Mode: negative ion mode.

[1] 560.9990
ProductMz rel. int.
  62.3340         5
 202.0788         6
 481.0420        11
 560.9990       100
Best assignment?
Precursor loses SO3 to 481.0420. C24H17O10S3-; most likely C24H18O10S3 as [M-H]-. No structure assigned. Likely class: Benzene and substituted derivatives. This scan alone may not settle the call.
Structure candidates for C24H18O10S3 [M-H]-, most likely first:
- O=S(=O)(O)c1ccc(Oc2ccc(S(=O)(=O)c3ccc(Oc4ccc(S(=O)(=O)O)cc4)cc3)cc2)cc1 (in silico) 15%
- something else 85%

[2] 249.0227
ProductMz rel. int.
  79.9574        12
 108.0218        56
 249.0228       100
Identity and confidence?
Ion formula C12H9O4S-; adduct and structure open. Likely class: Benzene and substituted derivatives. May be an in-source fragment.

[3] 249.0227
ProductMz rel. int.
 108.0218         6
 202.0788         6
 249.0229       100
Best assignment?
Ion formula C12H9O4S-; adduct and structure open.

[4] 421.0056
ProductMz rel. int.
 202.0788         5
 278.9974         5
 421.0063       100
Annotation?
C18H13O8S2-; most likely C18H14O8S2 as [M-H]-. No structure assigned. Likely class: Benzene and substituted derivatives. This scan alone may not settle the call.
Structure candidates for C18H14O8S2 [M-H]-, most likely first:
- 4-[4-(4-sulfophenoxy)phenoxy]benzenesulfonic acid, O=S(=O)(O)c1ccc(Oc2ccc(Oc3ccc(S(=O)(=O)O)cc3)cc2)cc1 9%
- O=S(=O)(c1cccc(S(=O)(=O)c2ccc(O)c(O)c2)c1)c1ccc(O)c(O)c1 (in silico) 4%
- O=S(=O)(O)c1ccc(Oc2ccc(S(=O)(=O)c3ccc(O)c(O)c3)cc2)cc1 (in silico) 3%
- something else 84%

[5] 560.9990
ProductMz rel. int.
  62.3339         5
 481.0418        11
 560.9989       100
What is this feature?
Precursor loses SO3 to 481.0418. C24H17O10S3-; most likely C24H18O10S3 as [M-H]-. No structure assigned. Likely class: Benzene and substituted derivatives. This scan alone may not settle the call.
Structure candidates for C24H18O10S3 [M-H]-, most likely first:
- O=S(=O)(O)c1ccc(Oc2ccc(S(=O)(=O)c3ccc(Oc4ccc(S(=O)(=O)O)cc4)cc3)cc2)cc1 (in silico) 15%
- something else 85%

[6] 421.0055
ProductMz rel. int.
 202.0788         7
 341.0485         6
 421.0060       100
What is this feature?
Precursor loses SO3 to 341.0485. C18H13O8S2-; most likely C18H14O8S2 as [M-H]-. No structure assigned.
Structure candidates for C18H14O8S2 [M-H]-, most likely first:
- 4-[4-(4-sulfophenoxy)phenoxy]benzenesulfonic acid, O=S(=O)(O)c1ccc(Oc2ccc(Oc3ccc(S(=O)(=O)O)cc3)cc2)cc1 10%
- O=S(=O)(O)c1cc(-c2ccc(-c3ccc(O)c(S(=O)(=O)O)c3)cc2)ccc1O (in silico) 6%
- 4-[3-(4-sulfophenoxy)phenoxy]benzenesulfonic acid, O=S(=O)(O)c1ccc(Oc2cccc(Oc3ccc(S(=O)(=O)O)cc3)c2)cc1 5%
- something else 79%

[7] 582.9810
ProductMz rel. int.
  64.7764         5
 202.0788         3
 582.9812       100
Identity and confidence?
Ion formula C24H16NaO10S3-; adduct and structure open. This ion alone may not settle the call.

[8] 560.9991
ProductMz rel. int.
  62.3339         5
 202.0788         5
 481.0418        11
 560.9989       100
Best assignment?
Precursor loses SO3 to 481.0418. C24H17O10S3-; most likely C24H18O10S3 as [M-H]-. No structure assigned. Likely class: Benzene and substituted derivatives. This scan alone may not settle the call.
Structure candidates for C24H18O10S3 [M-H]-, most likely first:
- O=S(=O)(O)c1ccc(Oc2ccc(S(=O)(=O)c3ccc(Oc4ccc(S(=O)(=O)O)cc4)cc3)cc2)cc1 (in silico) 15%
- something else 85%

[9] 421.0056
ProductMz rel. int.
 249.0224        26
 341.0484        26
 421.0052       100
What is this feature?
Precursor loses SO3 to 341.0484. Fragment formulas: 341.0484 C18H13O5S-, 249.0224 C12H9O4S-. Tentative composition C18H13O8S2-.
Structure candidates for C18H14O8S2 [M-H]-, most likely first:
- O=S(=O)(c1cccc(S(=O)(=O)c2cc(O)ccc2O)c1)c1cc(O)ccc1O 16%
- something else 84%

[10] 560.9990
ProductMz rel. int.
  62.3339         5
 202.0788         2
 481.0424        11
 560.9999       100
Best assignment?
Precursor loses SO3 to 481.0424. C24H17O10S3-; most likely C24H18O10S3 as [M-H]-. No structure assigned. Likely class: Benzene and substituted derivatives. This scan alone may not settle the call.
Structure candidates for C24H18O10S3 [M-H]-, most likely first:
- O=S(=O)(O)c1ccc(Oc2ccc(S(=O)(=O)c3ccc(Oc4ccc(S(=O)(=O)O)cc4)cc3)cc2)cc1 (in silico) 15%
- something else 85%

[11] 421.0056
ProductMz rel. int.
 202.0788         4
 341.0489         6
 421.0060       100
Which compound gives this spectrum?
Precursor loses SO3 to 341.0489. C18H13O8S2-; most likely C18H14O8S2 as [M-H]-. No structure assigned.
Structure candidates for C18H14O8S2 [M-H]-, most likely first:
- 4-[4-(4-sulfophenoxy)phenoxy]benzenesulfonic acid, O=S(=O)(O)c1ccc(Oc2ccc(Oc3ccc(S(=O)(=O)O)cc3)cc2)cc1 10%
- O=S(=O)(O)c1cc(-c2ccc(-c3ccc(O)c(S(=O)(=O)O)c3)cc2)ccc1O (in silico) 6%
- 4-[3-(4-sulfophenoxy)phenoxy]benzenesulfonic acid, O=S(=O)(O)c1ccc(Oc2cccc(Oc3ccc(S(=O)(=O)O)cc3)c2)cc1 5%
- something else 79%

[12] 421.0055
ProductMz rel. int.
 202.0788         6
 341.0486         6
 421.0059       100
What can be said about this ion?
Precursor loses SO3 to 341.0486. C18H13O8S2-; most likely C18H14O8S2 as [M-H]-. No structure assigned.
Structure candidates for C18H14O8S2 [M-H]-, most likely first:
- 4-[4-(4-sulfophenoxy)phenoxy]benzenesulfonic acid, O=S(=O)(O)c1ccc(Oc2ccc(Oc3ccc(S(=O)(=O)O)cc3)cc2)cc1 10%
- O=S(=O)(O)c1cc(-c2ccc(-c3ccc(O)c(S(=O)(=O)O)c3)cc2)ccc1O (in silico) 6%
- 4-[3-(4-sulfophenoxy)phenoxy]benzenesulfonic acid, O=S(=O)(O)c1ccc(Oc2cccc(Oc3ccc(S(=O)(=O)O)cc3)c2)cc1 5%
- something else 79%

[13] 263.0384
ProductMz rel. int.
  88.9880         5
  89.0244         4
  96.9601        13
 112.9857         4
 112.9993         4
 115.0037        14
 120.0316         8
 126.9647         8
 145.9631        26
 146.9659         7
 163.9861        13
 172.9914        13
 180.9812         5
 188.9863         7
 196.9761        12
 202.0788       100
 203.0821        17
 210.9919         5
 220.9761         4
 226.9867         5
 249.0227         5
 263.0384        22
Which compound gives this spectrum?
Tentative composition C13H11O4S-. This scan alone may not settle the call. Much of the strong signal is not assigned to this ion.

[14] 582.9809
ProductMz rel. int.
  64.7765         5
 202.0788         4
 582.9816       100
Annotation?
Ion formula C24H16NaO10S3-; adduct and structure open. This ion alone may not settle the call.

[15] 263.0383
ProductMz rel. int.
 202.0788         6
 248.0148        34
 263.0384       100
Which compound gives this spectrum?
C13H11O4S-; most likely C13H12O4S as [M-H]-. No structure assigned.

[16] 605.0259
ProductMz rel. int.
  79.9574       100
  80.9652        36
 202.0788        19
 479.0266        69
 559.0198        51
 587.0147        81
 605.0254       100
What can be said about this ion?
Precursor loses H2O to 587.0147, CH2O2 to 559.0198.

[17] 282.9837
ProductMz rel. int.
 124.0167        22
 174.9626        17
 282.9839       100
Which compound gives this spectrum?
C12H8ClO4S-; most likely C12H9ClO4S as [M-H]-. No structure assigned.

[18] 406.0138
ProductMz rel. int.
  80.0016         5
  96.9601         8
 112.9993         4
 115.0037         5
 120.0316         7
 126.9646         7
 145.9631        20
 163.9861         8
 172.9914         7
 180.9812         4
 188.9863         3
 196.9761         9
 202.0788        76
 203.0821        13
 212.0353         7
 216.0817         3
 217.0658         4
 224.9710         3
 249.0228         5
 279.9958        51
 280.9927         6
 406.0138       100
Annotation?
C18H13O7S2-; most likely C18H14O7S2 as [M-H]-. No structure assigned. Likely class: Benzene and substituted derivatives. What was isolated is the M+1 isotope of that ion.

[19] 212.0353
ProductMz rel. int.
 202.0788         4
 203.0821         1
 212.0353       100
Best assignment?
Tentative composition C12H6NO3-.

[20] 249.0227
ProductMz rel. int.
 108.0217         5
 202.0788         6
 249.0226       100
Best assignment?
Ion formula C12H9O4S-; adduct and structure open.

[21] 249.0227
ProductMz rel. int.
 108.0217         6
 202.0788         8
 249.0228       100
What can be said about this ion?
Ion formula C12H9O4S-; adduct and structure open.

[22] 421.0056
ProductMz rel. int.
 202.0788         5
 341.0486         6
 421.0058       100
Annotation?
Precursor loses SO3 to 341.0486. C18H13O8S2-; most likely C18H14O8S2 as [M-H]-. No structure assigned.
Structure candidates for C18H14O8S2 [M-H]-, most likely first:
- 4-[4-(4-sulfophenoxy)phenoxy]benzenesulfonic acid, O=S(=O)(O)c1ccc(Oc2ccc(Oc3ccc(S(=O)(=O)O)cc3)cc2)cc1 10%
- O=S(=O)(O)c1cc(-c2ccc(-c3ccc(O)c(S(=O)(=O)O)c3)cc2)ccc1O (in silico) 6%
- 4-[3-(4-sulfophenoxy)phenoxy]benzenesulfonic acid, O=S(=O)(O)c1ccc(Oc2cccc(Oc3ccc(S(=O)(=O)O)cc3)c2)cc1 5%
- something else 79%
